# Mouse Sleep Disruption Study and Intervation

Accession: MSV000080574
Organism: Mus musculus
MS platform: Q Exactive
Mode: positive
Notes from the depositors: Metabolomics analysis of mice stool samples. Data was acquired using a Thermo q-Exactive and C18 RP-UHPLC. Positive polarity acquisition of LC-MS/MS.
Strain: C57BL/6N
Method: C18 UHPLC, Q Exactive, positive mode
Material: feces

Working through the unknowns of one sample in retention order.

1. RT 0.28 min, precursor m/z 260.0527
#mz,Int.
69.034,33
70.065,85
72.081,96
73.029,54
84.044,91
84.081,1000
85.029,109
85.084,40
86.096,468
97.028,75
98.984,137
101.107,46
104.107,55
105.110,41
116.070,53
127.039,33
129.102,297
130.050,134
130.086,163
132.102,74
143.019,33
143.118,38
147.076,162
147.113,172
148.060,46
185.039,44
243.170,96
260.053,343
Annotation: Ion formula probably C6H15NO8P+. The call may need more than this one scan.
Peaks: m/z 70.065 C4H8N+ (loss of C2H7O8P); m/z 72.081 C4H10N+ (loss of C2H5O8P); m/z 73.029 C3H5O2+ (loss of C3H10NO6P); m/z 84.044 C4H6NO+ (loss of C2H9O7P); m/z 84.081 C5H10N+ (loss of CH5O8P); m/z 85.029 C4H5O2+ (loss of C2H10NO6P); m/z 86.096 C5H12N+ (loss of CH3O8P); m/z 97.028 C5H5O2+ (loss of CH10NO6P); m/z 98.984 H4O4P+ (loss of C6H11NO4); m/z 104.107 C5H14NO+ (loss of CHO7P); m/z 116.070 C5H10NO2+ (loss of CH5O6P); m/z 130.050 C5H8NO3+ (loss of CH7O5P); m/z 130.086 C6H12NO2+ (loss of H3O6P); m/z 148.060 C5H10NO4+ (loss of CH5O4P); m/z 260.053 C6H15NO8P+ precursor
Chance of each structure for C6H14NO8P [M+H]+: glycero-3-phosphoserine, NC(COP(=O)(O)OCC(O)CO)C(=O)O: 39%; none of these: 61%

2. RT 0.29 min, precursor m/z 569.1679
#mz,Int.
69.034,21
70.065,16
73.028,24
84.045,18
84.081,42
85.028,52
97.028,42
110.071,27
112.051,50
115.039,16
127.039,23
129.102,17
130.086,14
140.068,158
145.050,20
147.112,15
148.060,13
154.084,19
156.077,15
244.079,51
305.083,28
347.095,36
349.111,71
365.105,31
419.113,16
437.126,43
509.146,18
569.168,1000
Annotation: Precursor loses C2H4O2 to 509.146, C5H8O4 to 437.126. Fragments with one fitting formula: 147.112 C6H15N2O2+, 127.039 C6H7O3+, 115.039 C5H7O3+, 97.028 C5H5O2+, 85.028 C4H5O2+, 84.081 C5H10N+, 84.045 C4H6NO+, 73.028 C3H5O2+, 70.065 C4H8N+, 69.034 C4H5O+. Often a marker: 84.081 (lysine or pipecolate immonium); isomers are possible. Formula: undetermined. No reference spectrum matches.

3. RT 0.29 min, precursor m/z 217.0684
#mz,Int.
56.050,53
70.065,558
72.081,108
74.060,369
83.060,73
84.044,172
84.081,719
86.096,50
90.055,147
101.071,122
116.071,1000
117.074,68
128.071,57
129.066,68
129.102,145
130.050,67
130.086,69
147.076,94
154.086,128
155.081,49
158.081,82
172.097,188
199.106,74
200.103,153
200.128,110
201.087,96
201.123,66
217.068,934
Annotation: Fragments with one fitting formula: 147.076 C5H11N2O3+, 101.071 C4H9N2O+, 84.044 C4H6NO+, 83.060 C4H7N2+, 74.060 C3H8NO+, 70.065 C4H8N+, 56.050 C3H6N+. Often a marker: 84.044 (glutamate or glutamine fragment), 70.065 (proline immonium); isomers are possible. Formula: undetermined. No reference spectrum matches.

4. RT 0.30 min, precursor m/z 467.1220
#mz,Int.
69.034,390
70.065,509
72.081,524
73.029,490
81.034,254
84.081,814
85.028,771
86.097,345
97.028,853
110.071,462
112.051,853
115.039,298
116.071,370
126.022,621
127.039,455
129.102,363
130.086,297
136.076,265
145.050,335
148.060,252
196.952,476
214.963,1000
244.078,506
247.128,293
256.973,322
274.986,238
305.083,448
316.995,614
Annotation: Fragments with one fitting formula: 136.076 C8H10NO+, 130.086 C6H12NO2+, 116.071 C5H10NO2+, 115.039 C5H7O3+, 86.097 C5H12N+, 85.028 C4H5O2+, 84.081 C5H10N+, 81.034 C5H5O+, 73.029 C3H5O2+, 72.081 C4H10N+, 70.065 C4H8N+, 69.034 C4H5O+. Often a marker: 136.076 (tyrosine immonium), 86.097 (leucine or isoleucine immonium), 84.081 (lysine or pipecolate immonium); isomers are possible. Candidate ion formulas, none certain: C19H23N4O8S+, score 0.23. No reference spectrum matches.

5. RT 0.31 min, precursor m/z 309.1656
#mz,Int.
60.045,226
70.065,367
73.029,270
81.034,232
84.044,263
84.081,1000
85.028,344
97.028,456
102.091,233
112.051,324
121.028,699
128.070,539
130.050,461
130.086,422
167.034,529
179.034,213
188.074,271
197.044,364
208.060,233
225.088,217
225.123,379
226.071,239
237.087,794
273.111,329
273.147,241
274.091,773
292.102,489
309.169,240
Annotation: Likely formula C12H24N2O7 ([M+H]+, ion C12H25N2O7+).
Peaks: m/z 60.045 C2H6NO+; m/z 70.065 C4H8N+; m/z 73.029 C3H5O2+; m/z 81.034 C5H5O+; m/z 84.044 C4H6NO+; m/z 84.081 C5H10N+; m/z 85.028 C4H5O2+; m/z 97.028 C5H5O2+; m/z 102.091 C5H12NO+; m/z 121.028 C7H5O2+ (loss of C5H20N2O5); m/z 128.070 C6H10NO2+ (loss of C6H15NO5); m/z 130.050 C5H8NO3+ (loss of C7H17NO4); m/z 130.086 C6H12NO2+ (loss of C6H13NO5); m/z 167.034 C8H7O4+ (loss of C4H18N2O3); m/z 225.088 C10H13N2O4+ (loss of C2H12O3); m/z 225.123 C11H17N2O3+ (loss of CH8O4); m/z 309.169 C12H25N2O7+ precursor
Chance of each structure for C12H24N2O7 [M+H]+: fructosyl-lysine, NC(CCCCNCC(=O)C(O)C(O)C(O)CO)C(=O)O: 19%; none of these: 81%

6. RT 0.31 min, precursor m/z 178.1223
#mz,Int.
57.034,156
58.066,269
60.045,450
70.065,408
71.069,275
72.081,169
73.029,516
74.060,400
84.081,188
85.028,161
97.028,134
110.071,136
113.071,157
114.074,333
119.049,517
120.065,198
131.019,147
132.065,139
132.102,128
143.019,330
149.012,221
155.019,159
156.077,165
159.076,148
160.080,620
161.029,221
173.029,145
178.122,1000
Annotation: Ion formula probably C11H16NO+. Much of the strong signal is not assigned to this ion.

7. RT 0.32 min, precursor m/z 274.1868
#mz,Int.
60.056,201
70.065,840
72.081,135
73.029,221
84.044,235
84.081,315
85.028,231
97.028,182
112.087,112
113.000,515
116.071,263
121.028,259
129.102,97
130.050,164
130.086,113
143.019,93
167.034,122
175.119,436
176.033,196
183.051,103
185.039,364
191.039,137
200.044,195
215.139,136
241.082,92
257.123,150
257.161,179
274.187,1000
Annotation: Ion formula probably C11H24N5O3+.
Peaks: m/z 70.065 C4H8N+; m/z 72.081 C4H10N+; m/z 73.029 C3H5O2+; m/z 84.044 C4H6NO+ (loss of C7H18N4O2); m/z 84.081 C5H10N+ (loss of C6H14N4O3); m/z 85.028 C4H5O2+ (loss of C7H19N5O); m/z 97.028 C5H5O2+ (loss of C6H19N5O); m/z 112.087 C5H10N3+ (loss of C6H14N2O3); m/z 116.071 C5H10NO2+ (loss of C6H14N4O); m/z 121.028 C7H5O2+ (loss of C4H19N5O); m/z 129.102 C6H13N2O+ (loss of C5H11N3O2); m/z 130.050 C5H8NO3+ (loss of C6H16N4); m/z 130.086 C6H12NO2+ (loss of C5H12N4O); m/z 175.119 C6H15N4O2+ (loss of C5H9NO); m/z 215.139 C10H19N2O3+ (loss of CH5N3); m/z 257.161 C11H21N4O3+ (loss of NH3); m/z 274.187 C11H24N5O3+ precursor

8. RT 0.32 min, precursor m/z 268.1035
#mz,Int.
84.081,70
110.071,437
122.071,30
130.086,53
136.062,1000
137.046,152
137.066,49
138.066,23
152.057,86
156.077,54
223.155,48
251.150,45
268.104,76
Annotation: Likely Adenosine, Nc1ncnc2c1ncn2C1OC(CO)C(O)C1O (C10H13N5O4, [M+H]+). Class: Purine nucleosides.
Peaks: m/z 84.081 C5H10N+ (loss of C5H4N4O4); m/z 110.071 C5H8N3+ (loss of C5H6N2O4); m/z 130.086 C6H12NO2+ (loss of C4H2N4O2); m/z 136.062 C5H6N5+ protonated adenine; m/z 137.046 C5H5N4O+ (loss of C5H9NO3); m/z 152.057 C5H6N5O+ (loss of C5H8O3); m/z 156.077 C6H10N3O2+ (loss of C4H4N2O2); m/z 268.104 C10H14N5O4+ precursor
Chance of each structure for C10H13N5O4 [M+H]+: Adenosine, Nc1ncnc2c1ncn2C1OC(CO)C(O)C1O: 87%; none of these: 13%

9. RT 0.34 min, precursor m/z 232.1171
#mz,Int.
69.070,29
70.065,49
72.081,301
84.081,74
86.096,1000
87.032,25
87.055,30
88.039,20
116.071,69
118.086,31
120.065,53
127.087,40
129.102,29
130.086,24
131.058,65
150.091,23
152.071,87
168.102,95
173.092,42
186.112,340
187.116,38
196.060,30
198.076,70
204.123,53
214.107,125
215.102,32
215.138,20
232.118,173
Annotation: The ion is C10H18NO5+. Class: Carboxylic acids and derivatives. This scan alone may not settle the call.
Peaks: m/z 70.065 C4H8N+ (loss of C6H10O5); m/z 72.081 C4H10N+ (loss of C6H8O5); m/z 84.081 C5H10N+ (loss of C5H8O5); m/z 86.096 C5H12N+ (loss of C5H6O5); m/z 116.071 C5H10NO2+ (loss of C5H8O3); m/z 120.065 C4H10NO3+ (loss of C6H8O2); m/z 152.071 C8H10NO2+ (loss of C2H8O3); m/z 168.102 C9H14NO2+ (loss of CH2O2 + H2O); m/z 186.112 C9H16NO3+ (loss of CH2O2); m/z 198.076 C9H12NO4+ (loss of CH6O); m/z 204.123 C9H18NO4+ (loss of CO); m/z 214.107 C10H16NO4+ (loss of H2O); m/z 232.118 C10H18NO5+ precursor

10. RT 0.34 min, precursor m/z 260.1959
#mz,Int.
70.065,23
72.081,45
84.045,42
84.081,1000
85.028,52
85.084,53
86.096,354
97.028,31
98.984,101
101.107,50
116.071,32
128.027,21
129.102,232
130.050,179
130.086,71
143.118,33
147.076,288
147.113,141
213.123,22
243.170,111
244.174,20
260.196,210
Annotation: [M+H]+ of C12H25N3O3; probably H-Lys-Leu-OH, CC(C)CC(NC(=O)C(N)CCCCN)C(=O)O or a near isomer.
Peaks: m/z 72.081 C4H10N+ (loss of C8H16N2O3); m/z 84.045 C4H6NO+ (loss of C8H20N2O2); m/z 84.081 C5H10N+ (loss of C7H16N2O3); m/z 85.028 C4H5O2+ (loss of C8H21N3O); m/z 86.096 C5H12N+ (loss of C7H14N2O3); m/z 101.107 C5H13N2+ (loss of C7H13NO3); m/z 129.102 C6H13N2O+ (loss of C6H13NO2); m/z 130.050 C5H8NO3+ (loss of C7H18N2); m/z 130.086 C6H12NO2+ (loss of C6H14N2O); m/z 147.076 C5H11N2O3+ (loss of C7H15N); m/z 147.113 C6H15N2O2+ (loss of C6H11NO); m/z 243.170 C12H23N2O3+ (loss of NH3); m/z 260.196 C12H26N3O3+ precursor
Chance of each structure for C12H25N3O3 [M+H]+: Lysyl-Isoleucine, CCC(C)C(NC(=O)C(N)CCCCN)C(=O)O: 9%; isoleucyl-lysine, CCC(C)C(N)C(=O)NC(CCCCN)C(=O)O: 5%; H-Lys-Leu-OH, CC(C)CC(NC(=O)C(N)CCCCN)C(=O)O: 5%; 6-amino-2-(2-aminohexanoylamino)hexanoic acid, CCCCC(N)C(=O)NC(CCCCN)C(=O)O: 3%; none of these: 78%

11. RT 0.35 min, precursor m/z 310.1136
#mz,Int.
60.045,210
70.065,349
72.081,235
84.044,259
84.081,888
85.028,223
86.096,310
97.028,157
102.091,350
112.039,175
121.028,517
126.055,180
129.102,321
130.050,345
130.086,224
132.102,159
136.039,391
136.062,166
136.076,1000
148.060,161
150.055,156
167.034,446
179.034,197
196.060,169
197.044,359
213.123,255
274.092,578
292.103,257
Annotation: [M+H]+ of C11H19NO9; a weak lead is N-acetylneuraminate, CC(=O)NC1C(O)CC(O)(C(=O)O)OC1C(O)C(O)CO or something close to it.
Peaks: m/z 60.045 C2H6NO+; m/z 70.065 C4H8N+; m/z 72.081 C4H10N+; m/z 84.044 C4H6NO+; m/z 84.081 C5H10N+; m/z 85.028 C4H5O2+; m/z 86.096 C5H12N+; m/z 97.028 C5H5O2+; m/z 102.091 C5H12NO+; m/z 112.039 C5H6NO2+ (loss of C6H14O7); m/z 121.028 C7H5O2+ (loss of C4H15NO7); m/z 126.055 C6H8NO2+ (loss of C5H12O7); m/z 130.050 C5H8NO3+ (loss of C6H12O6); m/z 130.086 C6H12NO2+ (loss of C5H8O7); m/z 132.102 C6H14NO2+ (loss of C5H6O7); m/z 136.039 C7H6NO2+ (loss of C4H14O7); m/z 136.076 C8H10NO+ (loss of C3H10O8); m/z 148.060 C5H10NO4+ (loss of C6H10O5); m/z 150.055 C8H8NO2+ (loss of C3H12O7); m/z 167.034 C8H7O4+ (loss of C3H13NO5); m/z 179.034 C9H7O4+ (loss of C2H13NO5); m/z 196.060 C9H10NO4+ (loss of C2H10O5); m/z 197.044 C9H9O5+ (loss of C2H11NO4); m/z 274.092 C11H16NO7+ (loss of 2 H2O); m/z 292.103 C11H18NO8+ (loss of H2O)
Chance of each structure for C11H19NO9 [M+H]+: N-acetylneuraminate, CC(=O)NC1C(O)CC(O)(C(=O)O)OC1C(O)C(O)CO: 17%; Aceneuramic acid, CC(=O)NC(C(O)CC(=O)C(=O)O)C(O)C(O)C(O)CO: 16%; CC(=O)NC1C(C(=O)O)OC(C(O)C(O)CO)C(O)C1O: 6%; CC(=O)NC(C(O)C(O)CO)C1OC(O)(C(=O)O)CC1O: 4%; CC(=O)NC1C(O)CC2(OC1C(O)C(O)CO)OC2(O)O: 4%; none of these: 53%

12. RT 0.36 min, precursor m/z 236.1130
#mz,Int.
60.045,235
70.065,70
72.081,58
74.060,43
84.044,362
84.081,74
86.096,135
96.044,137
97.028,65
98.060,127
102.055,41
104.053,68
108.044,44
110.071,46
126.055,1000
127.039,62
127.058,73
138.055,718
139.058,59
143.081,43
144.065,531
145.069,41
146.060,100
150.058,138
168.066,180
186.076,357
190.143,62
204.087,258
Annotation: [M+H]+ of C9H17NO6; probably Methyl 2-acetamido-2-deoxy-glucopyranoside, COC1OC(CO)C(O)C(O)C1NC(C)=O or a near isomer. Class: Organooxygen compounds.
Peaks: m/z 60.045 C2H6NO+ (loss of C7H12O5); m/z 70.065 C4H8N+ (loss of C5H10O6); m/z 72.081 C4H10N+ (loss of C5H8O6); m/z 74.060 C3H8NO+ (loss of C6H10O5); m/z 84.044 C4H6NO+ (loss of C5H12O5); m/z 84.081 C5H10N+ (loss of C4H8O6); m/z 86.096 C5H12N+ (loss of C4H6O6); m/z 96.044 C5H6NO+ (loss of C4H12O5); m/z 97.028 C5H5O2+ (loss of C4H13NO4); m/z 98.060 C5H8NO+ (loss of C4H10O5); m/z 102.055 C4H8NO2+ (loss of C5H10O4); m/z 108.044 C6H6NO+ (loss of C3H12O5); m/z 126.055 C6H8NO2+ (loss of C3H10O4); m/z 127.039 C6H7O3+ (loss of C3H11NO3); m/z 138.055 C7H8NO2+ (loss of C2H10O4); m/z 144.065 C6H10NO3+ (loss of C3H8O3); m/z 146.060 C9H8NO+ (loss of H10O5); m/z 168.066 C8H10NO3+ (loss of CH8O3); m/z 186.076 C8H12NO4+ (loss of CH6O2); m/z 204.087 C8H14NO5+ (loss of CH4O)
Chance of each structure for C9H17NO6 [M+H]+: Methyl 2-acetamido-2-deoxy-glucopyranoside, COC1OC(CO)C(O)C(O)C1NC(C)=O: 29%; COC1OC(CO)C(O)C(NC(C)=O)C1O: 4%; COC1OC(C(O)CO)C(O)C1NC(C)=O: 3%; none of these: 64%

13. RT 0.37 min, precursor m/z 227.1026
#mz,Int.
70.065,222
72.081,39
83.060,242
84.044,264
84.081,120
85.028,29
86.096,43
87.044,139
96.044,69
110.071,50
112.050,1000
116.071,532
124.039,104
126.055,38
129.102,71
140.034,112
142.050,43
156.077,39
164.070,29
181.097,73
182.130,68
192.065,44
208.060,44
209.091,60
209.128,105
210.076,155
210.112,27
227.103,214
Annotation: Likely formula C10H14N2O4 ([M+H]+, ion C10H15N2O4+). Class: Carboxylic acids and derivatives.
Peaks: m/z 70.065 C4H8N+ (loss of C6H7NO4); m/z 83.060 C4H7N2+ (loss of C6H8O4); m/z 84.044 C4H6NO+ (loss of C6H9NO3); m/z 84.081 C5H10N+ (loss of C5H5NO4); m/z 86.096 C5H12N+ (loss of C5H3NO4); m/z 87.044 C4H7O2+ (loss of C6H8N2O2); m/z 96.044 C5H6NO+ (loss of C5H9NO3); m/z 116.071 C5H10NO2+ (loss of C5H5NO2); m/z 124.039 C6H6NO2+ (loss of C4H9NO2); m/z 129.102 C6H13N2O+ (loss of C4H2O3); m/z 140.034 C6H6NO3+ (loss of C4H9NO); m/z 142.050 C6H8NO3+ (loss of C4H7NO); m/z 181.097 C9H13N2O2+ (loss of CH2O2); m/z 192.065 C10H10NO3+ (loss of H2O + NH3); m/z 209.091 C10H13N2O3+ (loss of H2O); m/z 210.076 C10H12NO4+ (loss of NH3); m/z 227.103 C10H15N2O4+ precursor
Chance of each structure for C10H14N2O4 [M+H]+: PyroGlu-Pro, O=C1CCC(C(=O)N2CCCC2C(=O)O)N1: 28%; none of these: 72%

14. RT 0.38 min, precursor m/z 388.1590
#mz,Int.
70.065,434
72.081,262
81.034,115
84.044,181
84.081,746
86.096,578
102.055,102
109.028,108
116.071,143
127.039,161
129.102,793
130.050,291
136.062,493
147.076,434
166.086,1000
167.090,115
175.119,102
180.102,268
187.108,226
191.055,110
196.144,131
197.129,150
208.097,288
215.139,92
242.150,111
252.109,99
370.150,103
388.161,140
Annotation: Likely formula C17H25NO9 ([M+H]+, ion C17H26NO9+). This scan alone may not settle the call.
Peaks: m/z 70.065 C4H8N+; m/z 72.081 C4H10N+; m/z 81.034 C5H5O+; m/z 84.044 C4H6NO+; m/z 84.081 C5H10N+; m/z 86.096 C5H12N+; m/z 102.055 C4H8NO2+; m/z 109.028 C6H5O2+; m/z 116.071 C5H10NO2+; m/z 127.039 C6H7O3+; m/z 130.050 C5H8NO3+; m/z 166.086 C9H12NO2+; m/z 180.102 C10H14NO2+; m/z 191.055 C7H11O6+ (loss of C10H15NO3); m/z 208.097 C11H14NO3+ (loss of C6H12O6); m/z 252.109 C9H18NO7+ (loss of C8H8O2); m/z 370.150 C17H24NO8+ (loss of H2O); m/z 388.161 C17H26NO9+ precursor

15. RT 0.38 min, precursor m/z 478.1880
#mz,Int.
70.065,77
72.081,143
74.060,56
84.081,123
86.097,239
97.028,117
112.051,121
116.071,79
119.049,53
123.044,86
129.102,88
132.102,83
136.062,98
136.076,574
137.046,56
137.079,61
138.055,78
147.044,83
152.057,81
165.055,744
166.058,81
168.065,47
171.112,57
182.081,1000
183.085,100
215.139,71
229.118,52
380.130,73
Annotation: Ion formula probably C20H32NO12+.
Peaks: m/z 70.065 C4H8N+; m/z 72.081 C4H10N+; m/z 74.060 C3H8NO+; m/z 84.081 C5H10N+; m/z 86.097 C5H12N+; m/z 97.028 C5H5O2+; m/z 116.071 C5H10NO2+; m/z 119.049 C8H7O+; m/z 123.044 C7H7O2+; m/z 132.102 C6H14NO2+; m/z 136.076 C8H10NO+; m/z 138.055 C7H8NO2+; m/z 147.044 C9H7O2+; m/z 165.055 C9H9O3+; m/z 168.065 C8H10NO3+; m/z 182.081 C9H12NO3+
